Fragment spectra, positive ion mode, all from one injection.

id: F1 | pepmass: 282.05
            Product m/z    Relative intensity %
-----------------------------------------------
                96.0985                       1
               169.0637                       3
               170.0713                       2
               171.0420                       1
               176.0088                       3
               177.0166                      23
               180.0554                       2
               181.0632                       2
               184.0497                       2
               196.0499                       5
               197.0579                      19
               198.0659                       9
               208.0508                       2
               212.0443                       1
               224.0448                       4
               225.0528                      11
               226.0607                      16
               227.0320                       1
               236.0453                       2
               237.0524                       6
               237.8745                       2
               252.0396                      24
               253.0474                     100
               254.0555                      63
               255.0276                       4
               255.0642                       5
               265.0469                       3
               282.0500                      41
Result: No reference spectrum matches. Formula: undetermined.

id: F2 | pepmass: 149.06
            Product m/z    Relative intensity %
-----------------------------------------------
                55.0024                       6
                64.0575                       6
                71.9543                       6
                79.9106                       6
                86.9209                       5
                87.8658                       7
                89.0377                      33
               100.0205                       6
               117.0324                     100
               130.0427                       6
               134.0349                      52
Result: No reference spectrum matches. Formula: undetermined.

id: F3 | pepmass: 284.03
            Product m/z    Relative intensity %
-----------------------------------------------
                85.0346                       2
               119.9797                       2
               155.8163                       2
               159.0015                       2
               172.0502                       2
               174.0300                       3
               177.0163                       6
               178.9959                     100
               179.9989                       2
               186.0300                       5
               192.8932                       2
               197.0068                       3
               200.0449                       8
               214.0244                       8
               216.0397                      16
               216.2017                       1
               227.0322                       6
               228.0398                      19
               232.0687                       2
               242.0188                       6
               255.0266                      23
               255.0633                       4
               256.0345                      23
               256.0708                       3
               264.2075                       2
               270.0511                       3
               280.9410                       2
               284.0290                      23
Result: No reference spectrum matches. Formula: undetermined.

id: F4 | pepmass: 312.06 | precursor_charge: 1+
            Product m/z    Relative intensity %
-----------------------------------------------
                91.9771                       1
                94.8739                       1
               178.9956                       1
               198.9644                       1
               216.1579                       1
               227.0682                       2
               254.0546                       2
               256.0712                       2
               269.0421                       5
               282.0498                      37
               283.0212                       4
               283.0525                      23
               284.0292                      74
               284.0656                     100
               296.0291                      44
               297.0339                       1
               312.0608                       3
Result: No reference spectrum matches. Formula: undetermined.

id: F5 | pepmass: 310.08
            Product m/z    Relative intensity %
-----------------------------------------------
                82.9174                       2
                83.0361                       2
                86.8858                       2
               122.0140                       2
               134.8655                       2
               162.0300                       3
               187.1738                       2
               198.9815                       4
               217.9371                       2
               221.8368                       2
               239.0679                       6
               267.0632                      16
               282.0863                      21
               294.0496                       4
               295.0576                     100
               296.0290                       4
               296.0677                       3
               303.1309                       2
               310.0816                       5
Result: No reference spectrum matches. Formula: undetermined.

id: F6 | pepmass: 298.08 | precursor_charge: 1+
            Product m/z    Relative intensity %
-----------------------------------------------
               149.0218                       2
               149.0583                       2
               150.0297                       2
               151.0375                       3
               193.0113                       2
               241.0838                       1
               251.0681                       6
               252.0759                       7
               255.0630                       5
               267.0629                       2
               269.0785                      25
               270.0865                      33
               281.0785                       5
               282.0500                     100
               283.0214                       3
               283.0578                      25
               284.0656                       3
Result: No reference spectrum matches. Formula: undetermined.

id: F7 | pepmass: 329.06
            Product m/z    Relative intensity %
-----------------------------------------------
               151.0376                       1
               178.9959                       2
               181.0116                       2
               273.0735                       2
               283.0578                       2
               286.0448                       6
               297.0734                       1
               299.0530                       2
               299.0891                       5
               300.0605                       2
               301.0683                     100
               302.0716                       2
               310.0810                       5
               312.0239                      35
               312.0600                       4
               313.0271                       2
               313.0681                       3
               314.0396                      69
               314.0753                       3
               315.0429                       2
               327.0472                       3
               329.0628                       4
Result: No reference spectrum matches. Formula: undetermined.

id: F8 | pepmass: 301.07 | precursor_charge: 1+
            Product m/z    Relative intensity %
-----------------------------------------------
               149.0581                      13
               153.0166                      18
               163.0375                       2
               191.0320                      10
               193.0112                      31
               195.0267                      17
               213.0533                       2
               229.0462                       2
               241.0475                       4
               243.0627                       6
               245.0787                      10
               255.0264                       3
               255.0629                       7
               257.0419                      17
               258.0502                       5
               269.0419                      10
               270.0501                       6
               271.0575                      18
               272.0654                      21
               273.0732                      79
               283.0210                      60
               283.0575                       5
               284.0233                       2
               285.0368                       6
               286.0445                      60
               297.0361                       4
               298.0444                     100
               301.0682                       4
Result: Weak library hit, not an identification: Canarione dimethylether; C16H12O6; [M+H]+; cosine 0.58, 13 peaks. Formula: undetermined.

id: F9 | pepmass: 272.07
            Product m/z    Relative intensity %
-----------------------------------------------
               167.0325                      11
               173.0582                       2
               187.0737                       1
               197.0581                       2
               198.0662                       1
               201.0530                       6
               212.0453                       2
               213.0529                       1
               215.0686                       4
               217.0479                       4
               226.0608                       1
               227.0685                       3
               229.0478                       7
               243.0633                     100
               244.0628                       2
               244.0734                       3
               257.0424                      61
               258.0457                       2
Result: Reads as metal adduct ion.

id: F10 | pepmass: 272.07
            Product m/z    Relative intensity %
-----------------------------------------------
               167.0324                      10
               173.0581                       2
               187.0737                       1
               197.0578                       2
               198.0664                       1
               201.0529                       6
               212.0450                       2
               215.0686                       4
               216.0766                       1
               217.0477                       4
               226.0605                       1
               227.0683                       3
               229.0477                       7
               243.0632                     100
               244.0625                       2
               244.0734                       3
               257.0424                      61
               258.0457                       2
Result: Reads as metal adduct ion.

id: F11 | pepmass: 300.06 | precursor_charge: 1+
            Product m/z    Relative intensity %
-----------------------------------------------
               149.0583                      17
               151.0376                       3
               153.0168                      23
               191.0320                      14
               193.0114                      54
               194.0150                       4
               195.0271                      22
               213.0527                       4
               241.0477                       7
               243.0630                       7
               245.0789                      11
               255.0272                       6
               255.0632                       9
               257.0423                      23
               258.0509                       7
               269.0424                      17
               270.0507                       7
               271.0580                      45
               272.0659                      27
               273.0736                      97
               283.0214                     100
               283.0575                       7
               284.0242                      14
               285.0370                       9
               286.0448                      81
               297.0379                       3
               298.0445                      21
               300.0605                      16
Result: Reads as metal adduct ion.

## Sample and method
Acquired on: LTQ Orbitrap
Material: polyphenol standard compound
Run type: standard
Extract: 75% methanol with 0.1% formic acid
Title: MSn study of polyphenol standards
MassIVE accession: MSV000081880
